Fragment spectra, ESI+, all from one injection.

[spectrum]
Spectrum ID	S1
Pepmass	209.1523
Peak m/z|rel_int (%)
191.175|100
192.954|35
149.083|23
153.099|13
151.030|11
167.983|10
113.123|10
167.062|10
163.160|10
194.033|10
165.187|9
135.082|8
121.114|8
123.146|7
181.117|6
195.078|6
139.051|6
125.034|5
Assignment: Ion formula probably C13H21O2+. This scan alone may not settle the call. Some main peaks are unassigned, so the spectrum may be mixed. It comes off at 12.3 min.

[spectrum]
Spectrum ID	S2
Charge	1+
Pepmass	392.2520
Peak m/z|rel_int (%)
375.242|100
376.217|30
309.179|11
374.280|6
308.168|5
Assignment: Ion formula probably C21H34N3O4+. This scan alone may not settle the call. Some main peaks are unassigned, so the spectrum may be mixed. It comes off at 10.3 min.

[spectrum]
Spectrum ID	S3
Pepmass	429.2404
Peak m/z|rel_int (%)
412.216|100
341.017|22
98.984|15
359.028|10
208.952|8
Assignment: Mass differences fit NH3 to 412.216. Ranked ion formulas (unconfirmed): C17H37N2O10+ 0.63. Top candidate: [M+NH4]+ of C17H33NO10. It comes off at 9.5 min.

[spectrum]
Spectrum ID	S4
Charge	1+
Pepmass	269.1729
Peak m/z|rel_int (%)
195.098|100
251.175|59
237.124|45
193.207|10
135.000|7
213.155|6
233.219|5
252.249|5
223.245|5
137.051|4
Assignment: Ion formula C15H25O4+; adduct and structure open. This scan alone may not settle the call. Some main peaks are unassigned, so the spectrum may be mixed. It comes off at 9.2 min.

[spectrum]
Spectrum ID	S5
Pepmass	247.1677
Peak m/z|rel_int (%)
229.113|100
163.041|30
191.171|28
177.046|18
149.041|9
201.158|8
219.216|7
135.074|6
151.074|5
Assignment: Ion formula C16H23O2+; adduct and structure open. This scan alone may not settle the call. Some main peaks are unassigned, so the spectrum may be mixed. It comes off at 13.2 min.

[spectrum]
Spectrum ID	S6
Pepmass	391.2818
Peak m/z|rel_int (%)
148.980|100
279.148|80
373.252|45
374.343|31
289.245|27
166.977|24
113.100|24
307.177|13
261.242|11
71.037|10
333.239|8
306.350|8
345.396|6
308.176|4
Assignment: Ion formula probably C24H39O4+. Some main peaks are unassigned, so the spectrum may be mixed. It comes off at 9.7 min.

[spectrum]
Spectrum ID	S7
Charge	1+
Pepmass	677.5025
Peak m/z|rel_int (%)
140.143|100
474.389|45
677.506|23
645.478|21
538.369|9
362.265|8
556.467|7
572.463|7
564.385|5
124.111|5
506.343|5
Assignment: Mass differences fit CH4O to 645.478. By mass alone: 140.143 C9H18N+, 124.111 C8H14N+. Ranked ion formulas (unconfirmed): C37H70N2NaO7+ 0.11. It comes off at 11.1 min.

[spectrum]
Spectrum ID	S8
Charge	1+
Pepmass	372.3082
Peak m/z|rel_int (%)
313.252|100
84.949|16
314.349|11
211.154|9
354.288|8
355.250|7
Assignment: Ion formula probably C21H42NO4+. Some main peaks are unassigned, so the spectrum may be mixed. It comes off at 13.4 min.

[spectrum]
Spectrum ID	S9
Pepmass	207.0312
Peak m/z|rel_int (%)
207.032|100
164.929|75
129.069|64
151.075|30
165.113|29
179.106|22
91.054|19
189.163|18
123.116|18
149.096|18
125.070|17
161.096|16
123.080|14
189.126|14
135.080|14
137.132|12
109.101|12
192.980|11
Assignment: By mass alone: 91.054 C7H7+. Often a marker: 91.054 (benzyl or tropylium); isomers are possible. It comes off at 12.4 min.

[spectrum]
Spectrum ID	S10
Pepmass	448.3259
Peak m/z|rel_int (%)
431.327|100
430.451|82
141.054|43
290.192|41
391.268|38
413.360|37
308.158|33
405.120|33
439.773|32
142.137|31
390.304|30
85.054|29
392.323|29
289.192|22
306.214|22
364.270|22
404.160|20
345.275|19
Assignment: By mass alone: 141.054 C7H9O3+. It comes off at 9.5 min.

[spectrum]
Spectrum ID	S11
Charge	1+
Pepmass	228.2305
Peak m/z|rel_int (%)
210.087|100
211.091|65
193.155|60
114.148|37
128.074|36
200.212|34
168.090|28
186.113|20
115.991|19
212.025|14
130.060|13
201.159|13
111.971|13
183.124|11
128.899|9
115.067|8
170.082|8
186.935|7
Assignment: Ion formula probably C14H30NO+. Some main peaks are unassigned, so the spectrum may be mixed. It comes off at 11.4 min.

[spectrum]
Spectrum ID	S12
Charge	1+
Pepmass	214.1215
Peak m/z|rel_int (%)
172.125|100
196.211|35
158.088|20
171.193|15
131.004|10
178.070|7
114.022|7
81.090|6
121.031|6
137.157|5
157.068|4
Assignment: Ion formula C14H16NO+; adduct and structure open. This scan alone may not settle the call. It comes off at 8.9 min.

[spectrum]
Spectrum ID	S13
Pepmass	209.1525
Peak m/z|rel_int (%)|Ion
209.153|100|C13H21O2+ precursor
131.049|12|
153.091|8|C9H13O2+ loss of C4H8
167.106|4|C10H15O2+ loss of C3H6
123.116|3|C9H15+ loss of C4H6O2
165.163|3|C12H21+ loss of CO2
109.101|3|C8H13+ loss of C5H8O2
163.148|3|C12H19+ loss of CH2O2
105.033|2|C7H5O+ loss of C6H16O
191.085|2|
191.143|2|C13H19O+ loss of H2O
181.158|1|C12H21O+ loss of CO
149.132|1|C11H17+ loss of C2H4O2
103.054|1|C8H7+ loss of C5H14O2
181.100|1|
121.101|1|C9H13+ loss of C4H8O2
135.116|1|C10H15+ loss of C3H6O2
107.085|1|C8H11+ loss of C5H10O2
Assignment: Likely formula C13H20O2 ([M+H]+, ion C13H21O2+). Confidence 0.85. It comes off at 9.0 min.

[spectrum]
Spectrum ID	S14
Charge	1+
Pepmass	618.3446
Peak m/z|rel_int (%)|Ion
201.111|100|C10H17O4+
183.101|34|C10H15O3+
129.054|32|C6H9O3+
111.044|27|C6H7O2+
401.215|22|C20H33O8+
255.158|16|C14H23O4+
329.158|10|C16H25O7+
311.148|7|C16H23O6+
101.059|7|C5H9O2+
383.204|6|C20H31O7+
147.065|4|C6H11O4+
Assignment: Tentatively (AA-BD)3 cyclic, O=C1CCCCC(=O)OCCCCOC(=O)CCCCC(=O)OCCCCOC(=O)CCCCC(=O)OCCCCO1 (C30H48O12, [M+NH4]+). Likely class: Carboxylic acids and derivatives. Confidence 0.67. It comes off at 9.0 min.
Candidates for C30H48O12 [M+NH4]+, with the chance of each: (AA-BD)3 cyclic, O=C1CCCCC(=O)OCCCCOC(=O)CCCCC(=O)OCCCCOC(=O)CCCCC(=O)OCCCCO1 0.67 | other 0.33

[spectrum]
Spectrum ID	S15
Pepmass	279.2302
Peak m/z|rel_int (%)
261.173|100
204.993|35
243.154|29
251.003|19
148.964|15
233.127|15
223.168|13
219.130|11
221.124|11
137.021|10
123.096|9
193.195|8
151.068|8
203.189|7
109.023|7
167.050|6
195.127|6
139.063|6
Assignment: Ion formula probably C18H31O2+. Some main peaks are unassigned, so the spectrum may be mixed. It comes off at 10.6 min.

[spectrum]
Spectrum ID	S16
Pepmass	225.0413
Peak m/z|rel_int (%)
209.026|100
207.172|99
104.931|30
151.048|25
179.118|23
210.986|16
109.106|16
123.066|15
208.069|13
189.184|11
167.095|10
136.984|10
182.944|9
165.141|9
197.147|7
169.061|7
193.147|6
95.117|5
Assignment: No annotation. It comes off at 11.2 min.

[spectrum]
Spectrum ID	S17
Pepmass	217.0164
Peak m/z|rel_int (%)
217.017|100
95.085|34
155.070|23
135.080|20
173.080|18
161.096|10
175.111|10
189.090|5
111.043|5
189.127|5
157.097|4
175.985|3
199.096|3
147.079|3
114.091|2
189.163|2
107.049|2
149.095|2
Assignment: By mass alone: 111.043 C6H7O2+, 107.049 C7H7O+. It comes off at 12.1 min.

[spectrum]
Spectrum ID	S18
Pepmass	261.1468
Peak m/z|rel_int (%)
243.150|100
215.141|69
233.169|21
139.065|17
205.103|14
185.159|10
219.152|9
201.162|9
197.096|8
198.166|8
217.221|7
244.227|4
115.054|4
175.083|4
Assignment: Ion formula C16H21O3+; adduct and structure open. This scan alone may not settle the call. Some main peaks are unassigned, so the spectrum may be mixed. It comes off at 9.6 min.

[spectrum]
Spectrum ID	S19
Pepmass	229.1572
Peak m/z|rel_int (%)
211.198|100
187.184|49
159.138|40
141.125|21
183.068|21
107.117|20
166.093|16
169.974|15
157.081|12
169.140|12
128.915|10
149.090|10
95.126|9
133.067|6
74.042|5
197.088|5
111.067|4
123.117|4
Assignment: Ion formula C16H21O+; adduct and structure open. This scan alone may not settle the call. Some main peaks are unassigned, so the spectrum may be mixed. It comes off at 12.8 min.

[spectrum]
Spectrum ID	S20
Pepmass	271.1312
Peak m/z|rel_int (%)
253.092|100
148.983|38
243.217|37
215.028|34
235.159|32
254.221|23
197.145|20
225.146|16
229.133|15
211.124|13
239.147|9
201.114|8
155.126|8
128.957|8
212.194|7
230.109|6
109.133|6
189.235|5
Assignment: Ion formula C17H19O3+; adduct and structure open. This scan alone may not settle the call. Some main peaks are unassigned, so the spectrum may be mixed. It comes off at 11.1 min.

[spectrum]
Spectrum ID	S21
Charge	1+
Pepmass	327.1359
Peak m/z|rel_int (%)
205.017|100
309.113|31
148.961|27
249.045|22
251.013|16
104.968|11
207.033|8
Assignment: Ion formula probably C23H19O2+. This scan alone may not settle the call. Some main peaks are unassigned, so the spectrum may be mixed. It comes off at 9.7 min.

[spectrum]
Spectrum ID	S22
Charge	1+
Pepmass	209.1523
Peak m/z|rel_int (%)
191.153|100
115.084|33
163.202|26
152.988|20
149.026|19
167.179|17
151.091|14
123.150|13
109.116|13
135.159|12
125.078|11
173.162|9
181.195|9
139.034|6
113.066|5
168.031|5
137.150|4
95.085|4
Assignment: Ion formula probably C13H21O2+. This scan alone may not settle the call. Some main peaks are unassigned, so the spectrum may be mixed. It comes off at 10.0 min.

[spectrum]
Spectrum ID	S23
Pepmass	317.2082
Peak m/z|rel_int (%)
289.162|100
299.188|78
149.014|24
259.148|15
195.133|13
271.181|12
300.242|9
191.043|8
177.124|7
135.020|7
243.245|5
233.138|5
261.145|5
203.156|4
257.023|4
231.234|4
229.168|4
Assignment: Ion formula C20H29O3+; adduct and structure open. This scan alone may not settle the call. Some main peaks are unassigned, so the spectrum may be mixed. It comes off at 12.0 min.

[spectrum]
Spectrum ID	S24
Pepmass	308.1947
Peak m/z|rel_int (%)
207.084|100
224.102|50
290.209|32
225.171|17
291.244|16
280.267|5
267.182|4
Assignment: Ion formula probably C16H26N3O3+. Some main peaks are unassigned, so the spectrum may be mixed. It comes off at 10.2 min.

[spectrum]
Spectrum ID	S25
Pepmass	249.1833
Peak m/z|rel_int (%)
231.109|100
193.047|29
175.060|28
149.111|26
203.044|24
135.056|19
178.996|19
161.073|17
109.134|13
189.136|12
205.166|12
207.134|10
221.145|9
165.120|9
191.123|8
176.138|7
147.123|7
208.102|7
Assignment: Ion formula probably C16H25O2+. This ion alone may not settle the call. Some main peaks are unassigned, so the spectrum may be mixed. It comes off at 12.0 min.

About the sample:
Source: Homo sapiens
Mass spectrometer: LTQ Orbitrap Velos
Study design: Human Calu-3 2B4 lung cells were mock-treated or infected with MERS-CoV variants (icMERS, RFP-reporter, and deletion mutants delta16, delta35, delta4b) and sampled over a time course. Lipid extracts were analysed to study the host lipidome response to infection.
This injection: time: 0 hours; material: Calu-3 2B4 cells; method: lipidomics, positive mode; treatment: MERS-CoV expressing RFP infection
Data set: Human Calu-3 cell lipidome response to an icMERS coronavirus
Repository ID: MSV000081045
